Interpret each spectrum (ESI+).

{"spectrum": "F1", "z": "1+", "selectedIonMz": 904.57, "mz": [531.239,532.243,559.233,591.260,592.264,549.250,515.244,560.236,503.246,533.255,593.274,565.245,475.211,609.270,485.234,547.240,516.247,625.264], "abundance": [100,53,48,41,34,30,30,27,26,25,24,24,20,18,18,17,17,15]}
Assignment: Likely formula C55H74N4O7 ([M+H]+, ion C55H75N4O7+). Likely class: Tetrapyrroles and derivatives. What was isolated is the M+1 isotope of that ion. Confidence 0.77. RT = 588 s

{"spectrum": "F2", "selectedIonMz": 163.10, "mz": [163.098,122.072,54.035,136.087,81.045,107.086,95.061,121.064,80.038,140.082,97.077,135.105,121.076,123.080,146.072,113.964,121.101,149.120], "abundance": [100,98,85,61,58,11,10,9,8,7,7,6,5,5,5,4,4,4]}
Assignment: By mass alone: 107.086 C8H11+, 95.061 C5H7N2+, 81.045 C4H5N2+, 54.035 C3H4N+. RT = 589 s

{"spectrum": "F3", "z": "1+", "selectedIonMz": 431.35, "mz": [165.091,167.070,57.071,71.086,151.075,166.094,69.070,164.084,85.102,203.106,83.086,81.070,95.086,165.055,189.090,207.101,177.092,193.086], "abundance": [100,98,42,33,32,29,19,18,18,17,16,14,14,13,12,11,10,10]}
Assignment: By mass alone: 95.086 C7H11+, 85.102 C6H13+, 83.086 C6H11+, 81.070 C6H9+, 71.086 C5H11+, 69.070 C5H9+, 57.071 C4H9+. RT = 587 s

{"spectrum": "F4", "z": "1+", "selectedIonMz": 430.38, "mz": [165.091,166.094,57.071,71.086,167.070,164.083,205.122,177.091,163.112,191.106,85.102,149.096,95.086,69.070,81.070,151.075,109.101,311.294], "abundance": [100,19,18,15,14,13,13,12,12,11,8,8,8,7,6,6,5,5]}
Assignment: By mass alone: 95.086 C7H11+, 85.102 C6H13+, 81.070 C6H9+, 71.086 C5H11+, 69.070 C5H9+, 57.071 C4H9+. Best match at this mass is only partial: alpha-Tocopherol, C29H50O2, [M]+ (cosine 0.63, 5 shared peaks). RT = 590 s

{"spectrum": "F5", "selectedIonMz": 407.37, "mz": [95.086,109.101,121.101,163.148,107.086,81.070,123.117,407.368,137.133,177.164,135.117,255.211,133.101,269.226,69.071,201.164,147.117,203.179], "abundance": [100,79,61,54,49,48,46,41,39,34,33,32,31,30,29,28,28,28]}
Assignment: By mass alone: 163.148 C12H19+, 137.133 C10H17+, 123.117 C9H15+, 109.101 C8H13+, 107.086 C8H11+, 95.086 C7H11+, 81.070 C6H9+, 69.071 C5H9+. RT = 591 s

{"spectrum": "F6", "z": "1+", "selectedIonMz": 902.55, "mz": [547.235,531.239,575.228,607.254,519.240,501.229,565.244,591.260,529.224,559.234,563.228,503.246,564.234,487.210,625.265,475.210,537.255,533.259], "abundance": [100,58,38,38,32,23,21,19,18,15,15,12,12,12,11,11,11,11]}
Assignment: Ion formula probably C55H73N4O7+. What was isolated is the M+1 isotope of that ion. Confidence 0.59. RT = 590 s

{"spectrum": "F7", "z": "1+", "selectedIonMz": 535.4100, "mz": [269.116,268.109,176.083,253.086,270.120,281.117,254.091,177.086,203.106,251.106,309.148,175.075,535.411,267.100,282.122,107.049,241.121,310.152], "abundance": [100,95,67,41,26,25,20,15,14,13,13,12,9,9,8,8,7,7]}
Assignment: No confident match or formula. RT = 590 s

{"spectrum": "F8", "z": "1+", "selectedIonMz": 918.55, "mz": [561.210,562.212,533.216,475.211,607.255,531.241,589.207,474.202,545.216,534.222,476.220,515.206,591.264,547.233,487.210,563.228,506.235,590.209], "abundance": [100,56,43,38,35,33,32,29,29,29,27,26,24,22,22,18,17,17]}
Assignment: Ion formula probably C55H73N4O8+. What was isolated is the M+1 isotope of that ion. Confidence 0.65. RT = 592 s

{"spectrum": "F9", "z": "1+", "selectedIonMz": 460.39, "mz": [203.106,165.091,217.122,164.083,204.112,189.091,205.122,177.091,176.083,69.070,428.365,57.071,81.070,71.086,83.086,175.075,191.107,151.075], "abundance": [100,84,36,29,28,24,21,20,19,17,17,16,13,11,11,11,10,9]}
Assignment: By mass alone: 83.086 C6H11+, 81.070 C6H9+, 71.086 C5H11+, 69.070 C5H9+, 57.071 C4H9+. RT = 587 s

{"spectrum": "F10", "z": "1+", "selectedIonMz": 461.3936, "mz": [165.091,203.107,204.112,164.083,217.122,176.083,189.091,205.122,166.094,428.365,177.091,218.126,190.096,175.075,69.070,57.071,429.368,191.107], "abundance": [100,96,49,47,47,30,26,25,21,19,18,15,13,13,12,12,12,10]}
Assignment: By mass alone: 69.070 C5H9+, 57.071 C4H9+. RT = 587 s

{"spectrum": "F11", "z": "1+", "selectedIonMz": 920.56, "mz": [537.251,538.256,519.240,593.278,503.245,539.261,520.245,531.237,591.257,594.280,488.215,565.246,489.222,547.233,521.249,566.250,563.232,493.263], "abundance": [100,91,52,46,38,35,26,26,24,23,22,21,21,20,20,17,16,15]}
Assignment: Unknown. RT = 586 s

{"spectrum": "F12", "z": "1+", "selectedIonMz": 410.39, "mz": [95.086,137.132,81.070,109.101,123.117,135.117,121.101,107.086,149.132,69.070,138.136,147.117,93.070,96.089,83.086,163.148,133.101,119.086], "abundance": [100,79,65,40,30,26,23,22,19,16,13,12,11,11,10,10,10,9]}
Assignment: By mass alone: 163.148 C12H19+, 149.132 C11H17+, 137.132 C10H17+, 123.117 C9H15+, 119.086 C9H11+, 109.101 C8H13+, 107.086 C8H11+, 95.086 C7H11+, 93.070 C7H9+, 83.086 C6H11+, 81.070 C6H9+, 69.070 C5H9+. RT = 591 s

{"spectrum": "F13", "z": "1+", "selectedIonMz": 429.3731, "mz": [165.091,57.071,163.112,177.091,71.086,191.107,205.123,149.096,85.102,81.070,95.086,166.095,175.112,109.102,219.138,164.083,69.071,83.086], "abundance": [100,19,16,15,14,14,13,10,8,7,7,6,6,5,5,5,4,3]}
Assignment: By mass alone: 109.102 C8H13+, 95.086 C7H11+, 85.102 C6H13+, 81.070 C6H9+, 71.086 C5H11+, 57.071 C4H9+. RT = 586 s

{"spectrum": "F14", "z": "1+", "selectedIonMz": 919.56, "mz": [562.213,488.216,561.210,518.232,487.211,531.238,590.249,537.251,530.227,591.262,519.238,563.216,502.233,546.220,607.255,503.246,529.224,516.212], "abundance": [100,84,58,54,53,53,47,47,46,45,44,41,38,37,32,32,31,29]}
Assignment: No confident match or formula. RT = 589 s

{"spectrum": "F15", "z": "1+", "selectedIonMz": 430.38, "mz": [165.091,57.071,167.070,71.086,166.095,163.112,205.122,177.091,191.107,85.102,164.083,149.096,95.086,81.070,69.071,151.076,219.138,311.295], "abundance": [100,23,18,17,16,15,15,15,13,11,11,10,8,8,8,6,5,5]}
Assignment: By mass alone: 95.086 C7H11+, 85.102 C6H13+, 81.070 C6H9+, 71.086 C5H11+, 69.071 C5H9+, 57.071 C4H9+. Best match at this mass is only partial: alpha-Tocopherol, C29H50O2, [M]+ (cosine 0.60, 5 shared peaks). RT = 586 s

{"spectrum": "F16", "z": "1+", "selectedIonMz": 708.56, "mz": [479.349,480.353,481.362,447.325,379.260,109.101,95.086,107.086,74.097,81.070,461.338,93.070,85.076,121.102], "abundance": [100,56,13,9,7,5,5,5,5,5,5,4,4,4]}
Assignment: Likely formula C44H76O5 ([M+Na]+, ion C44H76NaO5+). Likely class: Prenol lipids. What was isolated is the M+1 isotope of that ion. Confidence 0.79. RT = 591 s

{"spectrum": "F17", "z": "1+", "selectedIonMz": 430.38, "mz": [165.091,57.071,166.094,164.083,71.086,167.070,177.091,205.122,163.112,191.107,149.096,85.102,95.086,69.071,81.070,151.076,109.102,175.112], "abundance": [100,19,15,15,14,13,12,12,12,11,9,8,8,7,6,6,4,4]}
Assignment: By mass alone: 95.086 C7H11+, 85.102 C6H13+, 81.070 C6H9+, 71.086 C5H11+, 69.071 C5H9+, 57.071 C4H9+. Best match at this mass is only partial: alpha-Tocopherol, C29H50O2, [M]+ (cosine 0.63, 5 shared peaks). RT = 593 s

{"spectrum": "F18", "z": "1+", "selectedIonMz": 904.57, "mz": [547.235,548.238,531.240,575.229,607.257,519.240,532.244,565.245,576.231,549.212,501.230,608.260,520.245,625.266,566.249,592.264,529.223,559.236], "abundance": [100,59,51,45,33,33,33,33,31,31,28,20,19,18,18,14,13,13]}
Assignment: Ion formula probably C55H75N4O7+. What was isolated is the M+1 isotope of that ion. Confidence 0.68. RT = 591 s

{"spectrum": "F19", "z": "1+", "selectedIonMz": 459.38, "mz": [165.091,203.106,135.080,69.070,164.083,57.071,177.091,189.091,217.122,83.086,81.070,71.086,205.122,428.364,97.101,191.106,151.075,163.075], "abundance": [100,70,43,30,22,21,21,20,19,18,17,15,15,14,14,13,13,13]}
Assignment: By mass alone: 97.101 C7H13+, 83.086 C6H11+, 81.070 C6H9+, 71.086 C5H11+, 69.070 C5H9+, 57.071 C4H9+. RT = 590 s

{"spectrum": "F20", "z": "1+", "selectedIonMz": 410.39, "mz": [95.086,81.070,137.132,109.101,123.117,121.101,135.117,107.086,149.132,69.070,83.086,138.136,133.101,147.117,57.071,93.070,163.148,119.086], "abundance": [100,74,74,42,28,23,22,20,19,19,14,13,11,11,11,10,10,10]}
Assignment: By mass alone: 163.148 C12H19+, 149.132 C11H17+, 137.132 C10H17+, 123.117 C9H15+, 119.086 C9H11+, 109.101 C8H13+, 107.086 C8H11+, 95.086 C7H11+, 93.070 C7H9+, 83.086 C6H11+, 81.070 C6H9+, 69.070 C5H9+, 57.071 C4H9+. RT = 587 s

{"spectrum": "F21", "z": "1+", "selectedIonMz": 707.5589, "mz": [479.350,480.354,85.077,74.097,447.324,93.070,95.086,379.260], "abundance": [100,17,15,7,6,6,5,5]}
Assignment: By mass alone: 93.070 C7H9+, 85.077 C4H9N2+, 74.097 C4H12N+. RT = 589 s

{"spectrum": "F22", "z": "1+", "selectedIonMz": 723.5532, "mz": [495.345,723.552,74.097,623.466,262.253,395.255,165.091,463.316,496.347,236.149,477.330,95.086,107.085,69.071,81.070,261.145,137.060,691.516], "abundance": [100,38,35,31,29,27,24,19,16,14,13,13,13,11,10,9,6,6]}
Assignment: By mass alone: 107.085 C8H11+, 95.086 C7H11+, 81.070 C6H9+, 74.097 C4H12N+, 69.071 C5H9+. RT = 591 s

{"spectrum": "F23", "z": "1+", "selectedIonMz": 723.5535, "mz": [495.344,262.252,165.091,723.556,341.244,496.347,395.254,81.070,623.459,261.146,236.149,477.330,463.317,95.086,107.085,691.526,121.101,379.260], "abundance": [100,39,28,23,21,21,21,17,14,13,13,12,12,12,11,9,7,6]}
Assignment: By mass alone: 107.085 C8H11+, 95.086 C7H11+, 81.070 C6H9+. RT = 587 s

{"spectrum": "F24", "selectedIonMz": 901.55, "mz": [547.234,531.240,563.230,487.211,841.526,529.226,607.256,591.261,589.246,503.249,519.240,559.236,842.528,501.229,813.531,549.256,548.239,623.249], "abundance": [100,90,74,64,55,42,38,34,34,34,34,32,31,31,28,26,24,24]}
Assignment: No annotation. RT = 589 s

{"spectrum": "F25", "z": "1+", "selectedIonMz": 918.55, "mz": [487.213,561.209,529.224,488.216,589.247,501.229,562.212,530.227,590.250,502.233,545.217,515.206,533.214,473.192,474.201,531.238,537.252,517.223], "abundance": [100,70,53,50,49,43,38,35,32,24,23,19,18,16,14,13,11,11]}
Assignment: Ion formula probably C55H73N4O8+. What was isolated is the M+1 isotope of that ion. Confidence 0.59. RT = 588 s

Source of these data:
Source: Euphorbiaceae
Acquired on: Q-Exactive Plus
Preparation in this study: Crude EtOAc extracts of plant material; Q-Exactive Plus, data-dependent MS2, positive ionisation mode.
Setting: New Caledonia
Extract: ethyl acetate
Method: Q-Exactive Plus, ddMS2, positive mode
Material: plant crude extract
Project: New Caledonian Euphorbiaceae part1
Accession: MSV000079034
